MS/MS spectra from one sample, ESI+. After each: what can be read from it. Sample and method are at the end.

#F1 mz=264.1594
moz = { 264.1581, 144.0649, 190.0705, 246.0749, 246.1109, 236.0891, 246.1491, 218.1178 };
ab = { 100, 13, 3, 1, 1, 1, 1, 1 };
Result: Ion formula C15H22NO3+; adduct and structure open. A better scan would help confirm this. Retention time: 1.1 min.
Fragment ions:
  264.1581: precursor
  144.0649: C6H10NO3+

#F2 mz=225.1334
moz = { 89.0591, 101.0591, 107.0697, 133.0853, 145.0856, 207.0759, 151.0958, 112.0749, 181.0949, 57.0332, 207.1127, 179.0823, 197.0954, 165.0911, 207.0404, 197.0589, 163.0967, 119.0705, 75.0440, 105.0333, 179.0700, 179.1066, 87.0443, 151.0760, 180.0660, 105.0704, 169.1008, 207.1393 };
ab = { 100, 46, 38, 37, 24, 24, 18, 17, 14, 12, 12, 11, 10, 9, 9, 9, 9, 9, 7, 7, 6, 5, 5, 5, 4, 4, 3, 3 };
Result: Small ions: 163.0967 C8H11N4+, 151.0958 C6H15O4+, 133.0853 C6H13O3+, 112.0749 C6H10NO+, 107.0697 C4H11O3+, 89.0591 C4H9O2+, 75.0440 C3H7O2+. Often a marker: 133.0853 (polyethylene glycol unit), 89.0591 (polyethylene glycol unit); isomers are possible. Retention time: 1.2 min.

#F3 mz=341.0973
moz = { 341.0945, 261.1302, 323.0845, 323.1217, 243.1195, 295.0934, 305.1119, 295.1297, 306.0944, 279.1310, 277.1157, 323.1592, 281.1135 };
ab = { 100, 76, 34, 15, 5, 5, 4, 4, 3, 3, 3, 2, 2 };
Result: Tentative composition C10H23NaO9P+. Retention time: 1.2 min.
Fragment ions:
  341.0945: precursor
  323.0845: C10H21NaO8P+
  261.1302: C10H22NaO6+
  243.1195: C10H20NaO5+
Possible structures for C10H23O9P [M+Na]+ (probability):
  O=P(O)(O)OCCOCCOCCOCCOCCO (in silico) (0.10)
  not listed (0.90)

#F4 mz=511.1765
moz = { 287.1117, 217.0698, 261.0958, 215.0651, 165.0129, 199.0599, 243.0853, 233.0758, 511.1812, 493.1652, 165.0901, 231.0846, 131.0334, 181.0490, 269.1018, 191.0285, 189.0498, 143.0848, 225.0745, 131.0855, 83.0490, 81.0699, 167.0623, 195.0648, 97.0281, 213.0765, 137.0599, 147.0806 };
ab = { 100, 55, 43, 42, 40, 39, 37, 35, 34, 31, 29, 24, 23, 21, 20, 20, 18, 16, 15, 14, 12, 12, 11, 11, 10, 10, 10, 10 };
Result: Small ions: 143.0848 C11H11+, 131.0334 C5H7O4+, 97.0281 C5H5O2+, 83.0490 C5H7O+, 81.0699 C6H9+. Retention time: 1.3 min.

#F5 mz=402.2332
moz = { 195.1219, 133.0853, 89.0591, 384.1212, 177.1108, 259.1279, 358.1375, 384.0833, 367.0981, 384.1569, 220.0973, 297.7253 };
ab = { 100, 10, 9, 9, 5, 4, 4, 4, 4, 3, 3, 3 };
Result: Small ions: 133.0853 C6H13O3+, 89.0591 C4H9O2+. Formula candidates: C16H36NO10+ (score 0.24, explains 40%). Retention time: 1.3 min.

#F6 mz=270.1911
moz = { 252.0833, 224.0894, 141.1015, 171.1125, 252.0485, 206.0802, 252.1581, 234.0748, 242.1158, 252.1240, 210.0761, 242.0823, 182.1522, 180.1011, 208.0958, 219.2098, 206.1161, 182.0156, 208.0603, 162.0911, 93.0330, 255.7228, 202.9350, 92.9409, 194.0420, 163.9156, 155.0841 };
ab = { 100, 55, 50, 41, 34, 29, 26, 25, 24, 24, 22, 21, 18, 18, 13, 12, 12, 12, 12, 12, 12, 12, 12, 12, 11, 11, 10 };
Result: Small ions: 171.1125 C8H15N2O2+, 141.1015 C7H13N2O+. Retention time: 1.3 min.

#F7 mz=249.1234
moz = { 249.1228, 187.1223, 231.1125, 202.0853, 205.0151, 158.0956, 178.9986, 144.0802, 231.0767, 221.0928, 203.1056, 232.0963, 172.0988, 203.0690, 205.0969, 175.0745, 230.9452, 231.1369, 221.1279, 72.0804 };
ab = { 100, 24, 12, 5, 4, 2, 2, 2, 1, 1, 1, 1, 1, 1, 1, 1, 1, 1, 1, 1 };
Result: Likely formula C13H16N2O3 ([M+H]+, ion C13H17N2O3+). Retention time: 1.4 min.
Fragment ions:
  249.1228: precursor
  232.0963: C13H14NO3+
  231.1125: C13H15N2O2+
  205.0969: C11H13N2O2+
  203.0690: C12H11O3+
  202.0853: C12H12NO2+
  187.1223: C12H15N2+
  175.0745: C11H11O2+
  158.0956: C11H12N+
  144.0802: C10H10N+

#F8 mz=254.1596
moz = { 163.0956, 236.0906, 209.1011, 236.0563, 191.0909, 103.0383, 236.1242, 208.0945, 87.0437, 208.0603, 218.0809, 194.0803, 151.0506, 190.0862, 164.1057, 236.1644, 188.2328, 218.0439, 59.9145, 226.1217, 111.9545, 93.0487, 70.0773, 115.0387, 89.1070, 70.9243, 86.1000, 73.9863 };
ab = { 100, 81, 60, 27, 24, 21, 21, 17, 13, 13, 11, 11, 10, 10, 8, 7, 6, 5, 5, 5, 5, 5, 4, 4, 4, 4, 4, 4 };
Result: Likely formula C10H20O6 ([M+NH4]+, ion C10H24NO6+). A better scan would help confirm this. Retention time: 1.5 min.
Fragment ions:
  209.1011: C8H17O6+
  191.0909: C8H15O5+
  164.1057: C10H14NO+
  163.0956: C7H15O4+
  115.0387: C5H7O3+
  103.0383: C4H7O3+
  87.0437: C4H7O2+

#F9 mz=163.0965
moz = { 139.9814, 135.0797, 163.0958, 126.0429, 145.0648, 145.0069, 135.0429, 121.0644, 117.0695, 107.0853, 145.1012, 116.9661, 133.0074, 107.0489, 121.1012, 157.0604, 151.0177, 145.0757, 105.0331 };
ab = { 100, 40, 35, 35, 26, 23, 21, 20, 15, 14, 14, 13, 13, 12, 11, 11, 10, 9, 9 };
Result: Tentative composition C7H15O4+. May be an in-source fragment. Retention time: 1.5 min.

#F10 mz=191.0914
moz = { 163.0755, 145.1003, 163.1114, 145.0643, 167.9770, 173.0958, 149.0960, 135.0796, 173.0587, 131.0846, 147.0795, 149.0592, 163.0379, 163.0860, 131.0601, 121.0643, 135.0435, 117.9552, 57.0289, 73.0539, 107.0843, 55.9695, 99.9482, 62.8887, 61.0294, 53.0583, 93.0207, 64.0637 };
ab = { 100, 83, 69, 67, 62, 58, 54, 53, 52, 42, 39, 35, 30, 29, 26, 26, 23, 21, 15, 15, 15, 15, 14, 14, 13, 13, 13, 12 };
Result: Small ions: 145.1003 C11H13+, 135.0796 C9H11O+, 131.0846 C10H11+, 131.0601 C8H7N2+. Retention time: 1.6 min.

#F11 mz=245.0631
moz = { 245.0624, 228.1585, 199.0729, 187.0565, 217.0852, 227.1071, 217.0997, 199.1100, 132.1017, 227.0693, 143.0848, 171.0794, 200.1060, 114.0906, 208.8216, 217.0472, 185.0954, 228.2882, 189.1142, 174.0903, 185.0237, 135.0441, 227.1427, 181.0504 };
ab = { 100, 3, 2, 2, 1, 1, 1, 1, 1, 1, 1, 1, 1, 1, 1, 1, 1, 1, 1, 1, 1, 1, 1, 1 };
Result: Small ions: 143.0848 C11H11+. Retention time: 1.7 min.

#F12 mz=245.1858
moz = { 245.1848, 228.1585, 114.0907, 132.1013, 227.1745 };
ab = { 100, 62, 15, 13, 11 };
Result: Likely N-(6-aminohexanoyl)-6-aminohexanoic acid, NCCCCCC(=O)NCCCCCC(=O)O (C12H24N2O3, [M+H]+). Retention time: 1.9 min.
Fragment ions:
  245.1848: precursor
  228.1585: C12H22NO3+
  227.1745: C12H23N2O2+
  132.1013: C6H14NO2+ (*NCCCCCC(=O)O)
  114.0907: C6H12NO+ (*C(=O)CCCCCN)
Possible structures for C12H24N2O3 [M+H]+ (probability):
  N-(6-aminohexanoyl)-6-aminohexanoic acid, NCCCCCC(=O)NCCCCCC(=O)O (0.74)
  not listed (0.26)

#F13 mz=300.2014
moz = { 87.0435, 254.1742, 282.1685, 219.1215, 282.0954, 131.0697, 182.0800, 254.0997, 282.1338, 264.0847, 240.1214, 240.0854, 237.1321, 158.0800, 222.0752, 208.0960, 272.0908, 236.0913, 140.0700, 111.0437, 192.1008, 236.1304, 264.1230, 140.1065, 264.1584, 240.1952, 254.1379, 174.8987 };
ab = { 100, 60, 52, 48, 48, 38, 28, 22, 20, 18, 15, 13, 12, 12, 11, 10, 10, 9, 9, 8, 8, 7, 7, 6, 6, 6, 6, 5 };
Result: Tentative composition C12H30NO7+. A better scan would help confirm this. Retention time: 1.9 min.

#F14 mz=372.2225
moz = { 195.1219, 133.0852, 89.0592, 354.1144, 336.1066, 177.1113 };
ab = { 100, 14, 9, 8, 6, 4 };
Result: Likely formula C15H30O9 ([M+NH4]+, ion C15H34NO9+). Retention time: 1.9 min.
Fragment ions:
  195.1219: C8H19O5+
  177.1113: C8H17O4+
  133.0852: C6H13O3+
  89.0592: C4H9O2+
Possible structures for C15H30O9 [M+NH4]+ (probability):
  O=C(O)CCOCCOCCOCCOCCOCCOCCO (0.11)
  O=COCCOCCOCCOCCOCCOCCOCCO (in silico) (0.06)
  not listed (0.83)

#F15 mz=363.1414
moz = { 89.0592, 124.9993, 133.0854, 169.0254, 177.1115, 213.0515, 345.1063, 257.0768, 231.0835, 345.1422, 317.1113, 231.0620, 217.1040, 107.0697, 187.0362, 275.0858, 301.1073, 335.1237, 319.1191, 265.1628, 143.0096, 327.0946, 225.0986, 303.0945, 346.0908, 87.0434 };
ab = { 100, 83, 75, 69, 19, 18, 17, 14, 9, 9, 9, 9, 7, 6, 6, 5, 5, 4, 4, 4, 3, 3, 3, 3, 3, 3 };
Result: [M+H]+ of C12H27O10P; best candidate, uncertain: hexaethylene glycol monophosphate, O=P(O)(O)OCCOCCOCCOCCOCCOCCO. Retention time: 1.9 min.
Fragment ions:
  257.0768: C8H18O7P+
  231.0620: C6H16O7P+
  213.0515: C6H14O6P+
  187.0362: C4H12O6P+
  177.1115: C8H17O4+
  169.0254: C4H10O5P+
  133.0854: C6H13O3+
  124.9993: C2H6O4P+
  107.0697: C4H11O3+
  89.0592: C4H9O2+
Possible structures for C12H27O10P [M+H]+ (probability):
  hexaethylene glycol monophosphate, O=P(O)(O)OCCOCCOCCOCCOCCOCCO (0.64)
  bis[2-[2-(2-hydroxyethoxy)ethoxy]ethyl] hydrogen phosphate, O=P(O)(OCCOCCOCCO)OCCOCCOCCO (0.11)
  not listed (0.25)

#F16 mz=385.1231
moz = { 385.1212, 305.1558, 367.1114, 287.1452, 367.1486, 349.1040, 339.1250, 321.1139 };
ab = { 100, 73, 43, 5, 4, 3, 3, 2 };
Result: [M+Na]+ of C12H27O10P; best candidate, uncertain: hexaethylene glycol monophosphate, O=P(O)(O)OCCOCCOCCOCCOCCOCCO. Class: Organic phosphoric acids and derivatives. Retention time: 1.9 min.
Fragment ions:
  385.1212: precursor
  367.1114: C12H25NaO9P+
  305.1558: C12H26NaO7+
  287.1452: C12H24NaO6+
Possible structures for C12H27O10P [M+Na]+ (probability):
  hexaethylene glycol monophosphate, O=P(O)(O)OCCOCCOCCOCCOCCOCCO (0.62)
  not listed (0.38)

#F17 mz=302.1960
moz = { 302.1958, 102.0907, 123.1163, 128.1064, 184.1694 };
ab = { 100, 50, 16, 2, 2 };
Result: [M+H]+ of C15H27NO5; best candidate, uncertain: CC1(C)CC(OC(=O)CCC(=O)O)CC(C)(C)N1CCO. Retention time: 2.0 min.
Fragment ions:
  302.1958: precursor
  123.1163: C9H15+
  102.0907: C5H12NO+
Possible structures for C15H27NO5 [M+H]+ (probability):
  CC1(C)CC(OC(=O)CCC(=O)O)CC(C)(C)N1CCO (0.65)
  CC1(C)CC(O)CC(C)(C)N1CCOC(=O)CCC(=O)O (0.05)
  CCON1C(C)(C)CC(OC(=O)CCC(=O)O)CC1(C)C (0.04)
  CC(O)N1C(C)(C)CC(OC(=O)CCC(=O)O)CC1(C)C (0.03)
  not listed (0.23)

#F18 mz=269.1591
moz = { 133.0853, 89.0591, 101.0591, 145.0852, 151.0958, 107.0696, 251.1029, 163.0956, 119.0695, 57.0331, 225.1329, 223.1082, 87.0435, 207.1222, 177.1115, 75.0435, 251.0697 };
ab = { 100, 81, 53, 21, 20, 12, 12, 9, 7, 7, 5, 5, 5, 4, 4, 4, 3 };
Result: Formula candidates: C11H25O7+ (score 0.84, explains 82%). Top candidate: [M+H]+ of C11H24O7. If C11H25O7+: peaks explained: 225.1329 C9H21O6+, 207.1222 C9H19O5+, 177.1115 C8H17O4+, 163.0956 C7H15O4+, 151.0958 C6H15O4+, 145.0852 C7H13O3+, 133.0853 C6H13O3+, 119.0695 C5H11O3+, 107.0696 C4H11O3+, 101.0591 C5H9O2+, 89.0591 C4H9O2+, 87.0435 C4H7O2+, 57.0331 C3H5O+. Retention time: 2.0 min.

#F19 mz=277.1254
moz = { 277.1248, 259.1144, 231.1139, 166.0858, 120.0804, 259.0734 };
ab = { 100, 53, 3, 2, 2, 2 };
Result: Likely formula C10H22O7 ([M+Na]+, ion C10H22NaO7+). A better scan would help confirm this. Retention time: 2.0 min.
Fragment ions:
  277.1248: precursor
  259.1144: C10H20NaO6+

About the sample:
Source given for the study: environmental samples
Instrument: LTQ Orbitrap Elite
Sample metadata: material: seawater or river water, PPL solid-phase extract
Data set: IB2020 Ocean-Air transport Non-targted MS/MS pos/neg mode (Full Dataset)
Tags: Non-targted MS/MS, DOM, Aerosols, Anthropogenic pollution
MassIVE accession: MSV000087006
